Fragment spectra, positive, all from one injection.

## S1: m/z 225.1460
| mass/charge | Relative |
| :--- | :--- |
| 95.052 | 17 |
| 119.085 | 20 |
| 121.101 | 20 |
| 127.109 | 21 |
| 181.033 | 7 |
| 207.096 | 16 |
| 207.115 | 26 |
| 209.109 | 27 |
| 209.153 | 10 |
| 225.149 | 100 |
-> Ion formula probably C13H21O3+. This scan alone may not settle the call. RT = 3.2 min

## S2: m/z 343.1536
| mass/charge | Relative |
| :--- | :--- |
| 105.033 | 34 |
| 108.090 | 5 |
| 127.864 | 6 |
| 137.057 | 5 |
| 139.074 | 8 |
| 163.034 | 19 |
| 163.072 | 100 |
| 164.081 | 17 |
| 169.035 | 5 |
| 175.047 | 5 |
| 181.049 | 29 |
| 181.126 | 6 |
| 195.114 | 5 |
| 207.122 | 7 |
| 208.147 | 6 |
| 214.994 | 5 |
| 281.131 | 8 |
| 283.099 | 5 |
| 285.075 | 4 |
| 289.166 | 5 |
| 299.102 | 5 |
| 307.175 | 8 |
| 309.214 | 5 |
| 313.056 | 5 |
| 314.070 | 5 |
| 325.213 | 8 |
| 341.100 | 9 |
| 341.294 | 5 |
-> The ion is C20H23O5+. Some main peaks are unassigned, so the spectrum may be mixed. RT = 3.2 min

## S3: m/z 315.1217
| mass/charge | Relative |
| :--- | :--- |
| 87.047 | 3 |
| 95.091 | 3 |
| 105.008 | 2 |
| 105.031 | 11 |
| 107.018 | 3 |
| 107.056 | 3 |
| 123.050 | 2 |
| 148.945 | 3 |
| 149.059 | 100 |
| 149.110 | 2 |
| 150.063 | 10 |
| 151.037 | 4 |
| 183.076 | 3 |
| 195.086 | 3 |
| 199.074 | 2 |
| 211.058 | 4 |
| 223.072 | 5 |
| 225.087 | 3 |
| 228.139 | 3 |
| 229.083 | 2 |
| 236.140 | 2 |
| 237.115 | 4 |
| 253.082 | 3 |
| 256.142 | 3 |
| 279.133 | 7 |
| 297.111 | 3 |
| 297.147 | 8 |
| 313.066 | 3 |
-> Ion formula probably C18H19O5+. RT = 3.3 min.
Candidates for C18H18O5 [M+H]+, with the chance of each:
41% Diethylene glycol dibenzoate, O=C(OCCOCCOC(=O)c1ccccc1)c1ccccc1
59% other

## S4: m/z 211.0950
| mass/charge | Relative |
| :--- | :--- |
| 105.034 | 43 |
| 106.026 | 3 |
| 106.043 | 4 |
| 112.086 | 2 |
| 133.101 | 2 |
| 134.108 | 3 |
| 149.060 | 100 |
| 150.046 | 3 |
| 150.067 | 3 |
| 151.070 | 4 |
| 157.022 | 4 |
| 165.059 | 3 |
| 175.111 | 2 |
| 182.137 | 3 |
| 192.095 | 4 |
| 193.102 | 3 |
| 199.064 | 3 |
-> [M+H]+ of C11H14O4, probably 2-(2-Hydroxyethoxy)ethyl benzoate, O=C(OCCOCCO)c1ccccc1. Class: Benzene and substituted derivatives. RT = 3.3 min.
Candidates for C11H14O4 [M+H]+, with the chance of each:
73% 2-(2-Hydroxyethoxy)ethyl benzoate, O=C(OCCOCCO)c1ccccc1
27% other

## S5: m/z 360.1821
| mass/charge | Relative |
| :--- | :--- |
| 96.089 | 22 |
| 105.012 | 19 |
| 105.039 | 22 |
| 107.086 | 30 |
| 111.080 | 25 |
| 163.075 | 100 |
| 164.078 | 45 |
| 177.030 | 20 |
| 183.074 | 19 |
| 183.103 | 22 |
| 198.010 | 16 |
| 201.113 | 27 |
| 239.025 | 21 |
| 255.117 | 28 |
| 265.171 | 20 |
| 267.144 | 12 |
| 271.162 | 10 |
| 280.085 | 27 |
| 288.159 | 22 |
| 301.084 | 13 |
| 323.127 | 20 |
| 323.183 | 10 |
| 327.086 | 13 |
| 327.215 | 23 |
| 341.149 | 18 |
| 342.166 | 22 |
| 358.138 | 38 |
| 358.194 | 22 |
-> Ion formula probably C20H26NO5+. This scan alone may not settle the call. Some main peaks are unassigned, so the spectrum may be mixed. RT = 3.3 min

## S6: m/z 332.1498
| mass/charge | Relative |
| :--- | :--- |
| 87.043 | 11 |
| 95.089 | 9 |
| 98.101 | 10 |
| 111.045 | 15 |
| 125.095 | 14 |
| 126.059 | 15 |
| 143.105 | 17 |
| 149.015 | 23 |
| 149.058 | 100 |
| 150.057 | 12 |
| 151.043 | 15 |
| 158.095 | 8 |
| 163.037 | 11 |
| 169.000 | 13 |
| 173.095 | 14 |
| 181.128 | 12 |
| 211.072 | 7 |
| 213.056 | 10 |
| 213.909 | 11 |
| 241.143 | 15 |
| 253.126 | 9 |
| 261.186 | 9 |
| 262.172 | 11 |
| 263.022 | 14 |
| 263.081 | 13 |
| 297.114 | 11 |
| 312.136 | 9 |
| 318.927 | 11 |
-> Losses from the precursor: H2O + NH3 to 297.114. Likely formula C18H18O5 ([M+NH4]+, ion C18H22NO5+). This scan alone may not settle the call. RT = 3.3 min.
Candidates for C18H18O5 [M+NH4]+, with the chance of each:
32% Diethylene glycol dibenzoate, O=C(OCCOCCOC(=O)c1ccccc1)c1ccccc1
68% other

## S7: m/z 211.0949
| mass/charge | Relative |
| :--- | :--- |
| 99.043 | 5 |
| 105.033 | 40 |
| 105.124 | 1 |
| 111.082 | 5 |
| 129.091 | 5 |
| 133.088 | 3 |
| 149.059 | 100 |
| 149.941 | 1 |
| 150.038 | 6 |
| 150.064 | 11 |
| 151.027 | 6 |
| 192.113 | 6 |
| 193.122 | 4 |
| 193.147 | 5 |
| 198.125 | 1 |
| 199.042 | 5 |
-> [M+H]+ of C11H14O4, probably 2-(2-Hydroxyethoxy)ethyl benzoate, O=C(OCCOCCO)c1ccccc1. Class: Benzene and substituted derivatives. RT = 3.4 min.
Candidates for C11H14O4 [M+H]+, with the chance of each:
73% 2-(2-Hydroxyethoxy)ethyl benzoate, O=C(OCCOCCO)c1ccccc1
27% other

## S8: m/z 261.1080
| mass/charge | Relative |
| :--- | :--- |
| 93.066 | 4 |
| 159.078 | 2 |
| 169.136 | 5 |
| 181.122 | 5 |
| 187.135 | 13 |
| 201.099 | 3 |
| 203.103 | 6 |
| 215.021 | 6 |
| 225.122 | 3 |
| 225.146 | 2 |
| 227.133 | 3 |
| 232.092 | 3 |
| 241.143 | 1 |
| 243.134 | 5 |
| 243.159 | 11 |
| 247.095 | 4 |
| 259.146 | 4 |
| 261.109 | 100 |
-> Ion formula probably C13H18NaO4+. This ion alone may not settle the call. RT = 3.4 min

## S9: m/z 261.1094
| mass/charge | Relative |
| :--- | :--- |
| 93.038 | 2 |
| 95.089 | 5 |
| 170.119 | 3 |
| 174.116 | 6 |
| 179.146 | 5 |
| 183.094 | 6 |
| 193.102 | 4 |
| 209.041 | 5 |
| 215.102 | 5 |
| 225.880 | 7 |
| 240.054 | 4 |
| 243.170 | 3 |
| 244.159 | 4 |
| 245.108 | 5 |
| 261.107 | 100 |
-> Ion formula probably C13H18NaO4+. This ion alone may not settle the call. RT = 3.4 min

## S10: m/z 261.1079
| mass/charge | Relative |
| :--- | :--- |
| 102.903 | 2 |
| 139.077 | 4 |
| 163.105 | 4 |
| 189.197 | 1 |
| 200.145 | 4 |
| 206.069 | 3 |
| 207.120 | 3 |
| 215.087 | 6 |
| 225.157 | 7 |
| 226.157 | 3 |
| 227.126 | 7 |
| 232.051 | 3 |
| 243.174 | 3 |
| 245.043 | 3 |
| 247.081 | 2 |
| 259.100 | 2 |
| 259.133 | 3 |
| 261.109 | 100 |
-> Ion formula probably C13H18NaO4+. This ion alone may not settle the call. RT = 3.4 min

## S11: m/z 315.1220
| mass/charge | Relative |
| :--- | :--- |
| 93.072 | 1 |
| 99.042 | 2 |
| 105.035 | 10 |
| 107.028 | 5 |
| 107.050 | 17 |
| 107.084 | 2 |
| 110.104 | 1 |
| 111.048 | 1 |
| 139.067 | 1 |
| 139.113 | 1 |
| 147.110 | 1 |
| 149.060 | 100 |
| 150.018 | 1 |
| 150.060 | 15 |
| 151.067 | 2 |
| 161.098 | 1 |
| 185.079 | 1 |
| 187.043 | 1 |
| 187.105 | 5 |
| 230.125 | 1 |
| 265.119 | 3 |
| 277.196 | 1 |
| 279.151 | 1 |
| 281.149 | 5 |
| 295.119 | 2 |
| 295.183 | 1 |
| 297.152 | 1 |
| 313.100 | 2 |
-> [M+H]+ of C18H18O5, probably Diethylene glycol dibenzoate, O=C(OCCOCCOC(=O)c1ccccc1)c1ccccc1. This scan alone may not settle the call. RT = 3.5 min.
Candidates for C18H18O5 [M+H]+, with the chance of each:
86% Diethylene glycol dibenzoate, O=C(OCCOCCOC(=O)c1ccccc1)c1ccccc1
14% other

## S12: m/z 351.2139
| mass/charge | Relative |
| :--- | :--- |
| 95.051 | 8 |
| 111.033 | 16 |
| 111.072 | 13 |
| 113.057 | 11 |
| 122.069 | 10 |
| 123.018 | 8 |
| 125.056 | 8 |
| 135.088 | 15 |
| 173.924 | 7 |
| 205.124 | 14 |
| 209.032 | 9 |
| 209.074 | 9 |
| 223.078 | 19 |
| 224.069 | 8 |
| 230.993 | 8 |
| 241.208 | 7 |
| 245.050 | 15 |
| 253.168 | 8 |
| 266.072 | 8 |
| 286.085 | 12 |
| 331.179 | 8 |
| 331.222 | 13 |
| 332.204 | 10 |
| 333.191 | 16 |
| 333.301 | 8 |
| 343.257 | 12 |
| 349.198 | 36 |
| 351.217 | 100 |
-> Ion formula probably C18H32NaO5+. This ion alone may not settle the call. RT = 3.5 min

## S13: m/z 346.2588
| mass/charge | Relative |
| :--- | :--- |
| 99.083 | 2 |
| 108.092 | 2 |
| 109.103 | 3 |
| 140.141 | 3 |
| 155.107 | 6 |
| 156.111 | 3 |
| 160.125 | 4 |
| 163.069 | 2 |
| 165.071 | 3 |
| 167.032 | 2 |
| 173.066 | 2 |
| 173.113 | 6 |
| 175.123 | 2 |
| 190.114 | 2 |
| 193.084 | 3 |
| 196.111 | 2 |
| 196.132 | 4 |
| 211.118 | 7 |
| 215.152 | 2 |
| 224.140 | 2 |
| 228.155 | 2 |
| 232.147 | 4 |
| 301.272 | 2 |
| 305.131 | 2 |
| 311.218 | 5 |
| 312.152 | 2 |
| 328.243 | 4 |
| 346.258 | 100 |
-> Ion formula probably C18H36NO5+. This scan alone may not settle the call. RT = 3.5 min

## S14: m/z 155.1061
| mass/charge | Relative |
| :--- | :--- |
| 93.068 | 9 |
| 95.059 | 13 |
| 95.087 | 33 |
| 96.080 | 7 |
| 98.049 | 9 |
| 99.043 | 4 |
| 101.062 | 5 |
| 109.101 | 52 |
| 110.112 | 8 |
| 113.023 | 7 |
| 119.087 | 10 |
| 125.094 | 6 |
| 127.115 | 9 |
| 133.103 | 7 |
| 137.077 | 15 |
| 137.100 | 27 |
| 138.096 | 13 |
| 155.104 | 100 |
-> Losses from the precursor: CH2O2 to 109.101, C2H4O2 to 95.087. Low-mass fragments fit 95.087 C7H11+. RT = 3.5 min

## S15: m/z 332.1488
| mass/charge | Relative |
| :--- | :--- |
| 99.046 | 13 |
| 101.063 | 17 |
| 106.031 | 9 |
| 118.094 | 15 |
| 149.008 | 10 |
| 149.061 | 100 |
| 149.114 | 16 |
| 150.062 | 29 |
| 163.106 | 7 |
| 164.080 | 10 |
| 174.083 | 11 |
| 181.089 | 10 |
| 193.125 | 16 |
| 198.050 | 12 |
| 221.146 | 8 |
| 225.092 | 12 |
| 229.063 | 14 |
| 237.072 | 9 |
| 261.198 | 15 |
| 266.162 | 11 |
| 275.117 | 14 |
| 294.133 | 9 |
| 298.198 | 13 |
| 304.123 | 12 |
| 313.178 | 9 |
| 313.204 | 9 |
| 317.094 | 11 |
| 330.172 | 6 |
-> Ion formula probably C18H22NO5+. This scan alone may not settle the call. Some main peaks are unassigned, so the spectrum may be mixed. RT = 3.5 min

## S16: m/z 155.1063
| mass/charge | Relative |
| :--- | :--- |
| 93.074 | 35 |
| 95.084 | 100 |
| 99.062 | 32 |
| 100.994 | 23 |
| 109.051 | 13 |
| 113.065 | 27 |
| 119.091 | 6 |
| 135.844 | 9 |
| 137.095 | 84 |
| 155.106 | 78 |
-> Losses from the precursor: H2O to 137.095. Likely formula C9H14O2 ([M+H]+, ion C9H15O2+). RT = 3.6 min.
Candidates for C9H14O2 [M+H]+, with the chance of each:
13% Godecke, O=C1CC2(CCCCC2)CO1
5% 2-[(1R,6S)-6-methylcyclohex-2-en-1-yl]acetic acid, CC1CCC=CC1CC(=O)O
82% other

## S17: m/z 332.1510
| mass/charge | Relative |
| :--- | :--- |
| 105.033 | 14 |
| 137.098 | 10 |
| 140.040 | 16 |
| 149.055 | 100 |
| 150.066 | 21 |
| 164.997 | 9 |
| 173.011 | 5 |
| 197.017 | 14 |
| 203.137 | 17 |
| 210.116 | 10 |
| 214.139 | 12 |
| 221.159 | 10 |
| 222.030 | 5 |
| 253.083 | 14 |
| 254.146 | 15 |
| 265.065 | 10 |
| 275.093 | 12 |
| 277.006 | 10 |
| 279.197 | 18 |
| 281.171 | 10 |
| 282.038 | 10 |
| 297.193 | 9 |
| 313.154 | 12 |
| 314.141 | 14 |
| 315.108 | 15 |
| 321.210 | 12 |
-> Losses from the precursor: H2O to 314.141. The ion is C18H22NO5+. This scan alone may not settle the call. Some main peaks are unassigned, so the spectrum may be mixed. RT = 3.6 min

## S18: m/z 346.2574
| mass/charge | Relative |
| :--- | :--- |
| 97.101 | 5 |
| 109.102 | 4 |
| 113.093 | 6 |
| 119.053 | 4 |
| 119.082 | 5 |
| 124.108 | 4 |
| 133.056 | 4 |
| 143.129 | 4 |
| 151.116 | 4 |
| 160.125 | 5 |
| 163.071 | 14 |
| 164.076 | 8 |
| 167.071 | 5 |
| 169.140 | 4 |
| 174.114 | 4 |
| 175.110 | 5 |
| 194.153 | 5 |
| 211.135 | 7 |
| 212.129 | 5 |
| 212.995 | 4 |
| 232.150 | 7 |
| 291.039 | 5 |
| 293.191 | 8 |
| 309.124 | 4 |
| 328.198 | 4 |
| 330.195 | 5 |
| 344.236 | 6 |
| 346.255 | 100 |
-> Ion formula probably C18H36NO5+. This scan alone may not settle the call. RT = 3.6 min

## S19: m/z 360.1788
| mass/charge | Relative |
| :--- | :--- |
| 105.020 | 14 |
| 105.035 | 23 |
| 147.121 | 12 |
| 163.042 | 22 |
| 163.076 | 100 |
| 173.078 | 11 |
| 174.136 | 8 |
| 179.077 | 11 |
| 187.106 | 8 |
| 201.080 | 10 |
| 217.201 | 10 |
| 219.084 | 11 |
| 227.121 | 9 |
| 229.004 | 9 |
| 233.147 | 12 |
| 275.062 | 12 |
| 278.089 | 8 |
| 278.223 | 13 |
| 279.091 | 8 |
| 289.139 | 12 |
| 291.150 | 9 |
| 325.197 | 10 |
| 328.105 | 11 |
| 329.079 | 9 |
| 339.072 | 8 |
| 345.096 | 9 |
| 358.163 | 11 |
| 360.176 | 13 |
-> Ion formula probably C20H26NO5+. RT = 3.6 min

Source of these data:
Organism: Homo sapiens
Instrument: maXis
Sample: treatment: decomposition of donor body outdoors; clinical group: deceased; method: reverse phase C18, positive ESI, maXis II; extract: 80% methanol; material: skin swab
Study: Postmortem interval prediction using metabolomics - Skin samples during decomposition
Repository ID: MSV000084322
